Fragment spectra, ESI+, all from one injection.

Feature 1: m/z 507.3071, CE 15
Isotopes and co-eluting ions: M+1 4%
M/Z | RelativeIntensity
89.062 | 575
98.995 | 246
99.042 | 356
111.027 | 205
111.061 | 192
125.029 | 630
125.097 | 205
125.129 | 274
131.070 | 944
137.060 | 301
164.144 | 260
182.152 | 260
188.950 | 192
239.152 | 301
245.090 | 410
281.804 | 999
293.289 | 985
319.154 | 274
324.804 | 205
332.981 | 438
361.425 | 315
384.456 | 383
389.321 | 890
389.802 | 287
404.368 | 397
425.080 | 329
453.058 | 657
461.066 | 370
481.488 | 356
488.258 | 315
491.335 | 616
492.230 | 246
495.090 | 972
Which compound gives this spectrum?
Reads as multiply charged ion. This ion alone may not settle the call. Elutes at 1679 s.

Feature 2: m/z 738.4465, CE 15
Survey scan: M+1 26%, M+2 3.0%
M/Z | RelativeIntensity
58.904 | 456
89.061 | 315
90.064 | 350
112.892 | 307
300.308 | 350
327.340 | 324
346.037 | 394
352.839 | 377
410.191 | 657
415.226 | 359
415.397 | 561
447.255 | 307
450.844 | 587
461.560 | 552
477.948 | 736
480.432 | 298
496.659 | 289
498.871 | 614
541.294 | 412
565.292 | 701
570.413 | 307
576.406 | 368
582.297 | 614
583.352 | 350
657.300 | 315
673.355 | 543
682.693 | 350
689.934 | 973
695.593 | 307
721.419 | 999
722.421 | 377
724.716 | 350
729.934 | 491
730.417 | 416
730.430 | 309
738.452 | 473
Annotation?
Mass differences fit NH3 to 721.419. Fragments with one fitting formula: 89.061 C4H9O2+. Often a marker: 89.061 (polyethylene glycol unit); isomers are possible. Elutes at 1680 s.

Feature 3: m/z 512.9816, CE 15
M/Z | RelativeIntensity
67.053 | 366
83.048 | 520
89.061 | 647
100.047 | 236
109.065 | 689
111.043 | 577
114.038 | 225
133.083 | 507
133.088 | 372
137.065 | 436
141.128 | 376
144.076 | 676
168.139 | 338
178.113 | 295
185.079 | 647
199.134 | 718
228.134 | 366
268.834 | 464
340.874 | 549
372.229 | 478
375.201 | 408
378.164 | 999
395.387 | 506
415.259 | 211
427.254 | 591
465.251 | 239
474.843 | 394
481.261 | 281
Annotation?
Reads as multiply charged ion. This ion alone may not settle the call. The spectrum may be mixed. Elutes at 1682 s.

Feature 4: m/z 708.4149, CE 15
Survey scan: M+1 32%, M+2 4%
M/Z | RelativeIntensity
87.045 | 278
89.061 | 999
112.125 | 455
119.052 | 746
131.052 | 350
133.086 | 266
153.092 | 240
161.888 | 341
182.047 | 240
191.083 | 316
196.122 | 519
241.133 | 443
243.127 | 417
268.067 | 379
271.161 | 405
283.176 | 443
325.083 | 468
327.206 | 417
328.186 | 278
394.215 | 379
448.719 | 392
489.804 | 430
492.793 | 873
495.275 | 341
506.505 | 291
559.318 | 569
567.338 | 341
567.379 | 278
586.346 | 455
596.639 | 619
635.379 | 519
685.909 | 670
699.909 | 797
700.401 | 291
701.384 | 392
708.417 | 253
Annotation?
Reads as multiply charged ion. This ion alone may not settle the call. Elutes at 1682 s.

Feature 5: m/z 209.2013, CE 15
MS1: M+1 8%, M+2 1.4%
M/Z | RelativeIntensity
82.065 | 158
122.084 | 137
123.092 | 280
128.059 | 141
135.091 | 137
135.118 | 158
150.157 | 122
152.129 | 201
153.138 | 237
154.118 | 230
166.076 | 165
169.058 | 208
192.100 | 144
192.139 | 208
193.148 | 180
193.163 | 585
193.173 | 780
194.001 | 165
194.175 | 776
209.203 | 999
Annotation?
Mass differences fit C4H8 to 153.138. Fragments with one fitting formula: 135.118 C10H15+, 123.092 C7H11N2+. Elutes at 1683 s.

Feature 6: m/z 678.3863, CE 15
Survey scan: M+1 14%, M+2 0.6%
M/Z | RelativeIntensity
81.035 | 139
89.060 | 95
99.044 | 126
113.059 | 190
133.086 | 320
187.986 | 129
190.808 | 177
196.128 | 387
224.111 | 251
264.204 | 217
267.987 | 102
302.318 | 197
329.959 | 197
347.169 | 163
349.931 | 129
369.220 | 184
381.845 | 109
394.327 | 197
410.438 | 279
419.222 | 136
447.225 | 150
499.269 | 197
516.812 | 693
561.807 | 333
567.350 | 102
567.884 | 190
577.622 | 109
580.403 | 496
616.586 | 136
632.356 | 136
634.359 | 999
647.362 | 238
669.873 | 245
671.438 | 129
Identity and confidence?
Reads as multiply charged ion. This ion alone may not settle the call. Elutes at 1683 s.

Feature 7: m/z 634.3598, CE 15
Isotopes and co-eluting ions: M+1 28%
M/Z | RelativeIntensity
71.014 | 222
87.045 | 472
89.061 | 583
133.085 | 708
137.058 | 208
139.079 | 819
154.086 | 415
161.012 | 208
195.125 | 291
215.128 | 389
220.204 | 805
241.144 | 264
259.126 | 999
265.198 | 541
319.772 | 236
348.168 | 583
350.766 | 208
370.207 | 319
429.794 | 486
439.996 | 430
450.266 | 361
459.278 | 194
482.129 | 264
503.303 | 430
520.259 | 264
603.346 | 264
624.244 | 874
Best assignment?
Fragments with one fitting formula: 87.045 C4H7O2+, 71.014 C3H3O2+. Elutes at 1683 s.

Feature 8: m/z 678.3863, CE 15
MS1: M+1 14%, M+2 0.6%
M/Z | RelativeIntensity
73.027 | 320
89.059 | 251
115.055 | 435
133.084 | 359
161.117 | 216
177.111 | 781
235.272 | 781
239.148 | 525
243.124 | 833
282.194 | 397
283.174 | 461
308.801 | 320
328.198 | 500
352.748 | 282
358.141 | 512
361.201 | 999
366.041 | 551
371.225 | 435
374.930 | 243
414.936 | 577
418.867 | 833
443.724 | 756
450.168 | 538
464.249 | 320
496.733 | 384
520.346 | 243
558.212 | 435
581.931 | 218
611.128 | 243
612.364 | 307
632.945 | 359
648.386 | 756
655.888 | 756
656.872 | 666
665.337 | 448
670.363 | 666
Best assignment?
Reads as multiply charged ion. This ion alone may not settle the call. Elutes at 1684 s.

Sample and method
Instrument: Waters SYNAPT G2-S
